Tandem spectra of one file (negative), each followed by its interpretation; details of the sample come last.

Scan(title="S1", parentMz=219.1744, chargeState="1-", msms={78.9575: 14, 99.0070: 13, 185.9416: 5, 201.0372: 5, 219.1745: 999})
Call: Ion formula probably C15H23O-. Eluted at 9.1 min. Energy setting: 35.

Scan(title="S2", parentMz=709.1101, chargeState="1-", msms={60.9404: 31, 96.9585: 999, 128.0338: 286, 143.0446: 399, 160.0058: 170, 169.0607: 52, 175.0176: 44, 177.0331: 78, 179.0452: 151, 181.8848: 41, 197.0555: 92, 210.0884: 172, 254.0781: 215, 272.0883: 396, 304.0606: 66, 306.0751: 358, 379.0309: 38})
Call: Unassigned. Eluted at 10.5 min. Energy setting: 35.

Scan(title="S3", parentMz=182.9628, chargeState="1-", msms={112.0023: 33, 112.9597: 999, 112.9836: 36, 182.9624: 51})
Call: Likely inorganic or metal-containing ion. (p = 0.65). Eluted at 12.2 min. Energy setting: 35.

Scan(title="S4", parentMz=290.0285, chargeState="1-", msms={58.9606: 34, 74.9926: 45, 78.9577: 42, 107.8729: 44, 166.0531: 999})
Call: Ranked ion formulas (unconfirmed): C13H13BrN3- (55% of fragment height). Eluted at 15.1 min. Energy setting: 35.

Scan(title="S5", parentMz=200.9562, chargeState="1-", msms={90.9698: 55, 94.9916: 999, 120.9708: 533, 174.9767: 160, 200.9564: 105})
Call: Likely inorganic or metal-containing ion. (p = 0.80). Eluted at 17.7 min. Energy setting: 35.

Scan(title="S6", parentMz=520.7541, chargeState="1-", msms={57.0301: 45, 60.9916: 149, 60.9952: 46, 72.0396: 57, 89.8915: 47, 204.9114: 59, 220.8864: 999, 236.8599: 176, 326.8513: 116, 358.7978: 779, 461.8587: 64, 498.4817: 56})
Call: Likely inorganic or metal-containing ion. (p = 0.80). Eluted at 19.8 min. Energy setting: 35.

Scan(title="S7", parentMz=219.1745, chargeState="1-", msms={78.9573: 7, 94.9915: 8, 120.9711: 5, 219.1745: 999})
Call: Ion formula probably C15H23O-. Eluted at 20.3 min. Energy setting: 35.

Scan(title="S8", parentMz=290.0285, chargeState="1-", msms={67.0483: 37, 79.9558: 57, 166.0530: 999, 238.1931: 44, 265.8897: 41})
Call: Ranked ion formulas (unconfirmed): C13H13BrN3- (54% of fragment height). Eluted at 21.5 min. Energy setting: 35.

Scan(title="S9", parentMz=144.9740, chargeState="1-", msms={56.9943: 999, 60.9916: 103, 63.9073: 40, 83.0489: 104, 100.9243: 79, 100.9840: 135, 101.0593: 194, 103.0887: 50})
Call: Neutral losses: CO2 to 100.9840. Eluted at 22.0 min. Energy setting: 35.

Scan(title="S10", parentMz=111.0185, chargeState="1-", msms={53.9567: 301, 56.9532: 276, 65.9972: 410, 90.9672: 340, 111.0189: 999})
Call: Likely inorganic or metal-containing ion. (p = 0.65) The spectrum may be mixed. Eluted at 22.9 min. Energy setting: 35.

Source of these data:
Species: Mus musculus
Mass spectrometer: Thermo Q Exactive Orbitrap
Study design: Atlas of mouse fetal tissue metabolism from mid to late gestation in normal and diabetic (Akita) pregnancy, using 13C-glucose infusion of dams. Fetal brain and heart and maternal serum were compared across embryonic days and maternal genotype.
Sample: treatment: 13C-glucose infusion of dam for 3 hours; genotype: Akita diabetic dam; time: embryonic day 12; health: diabetic pregnancy (hyperglycemic); material: fetal heart
Project: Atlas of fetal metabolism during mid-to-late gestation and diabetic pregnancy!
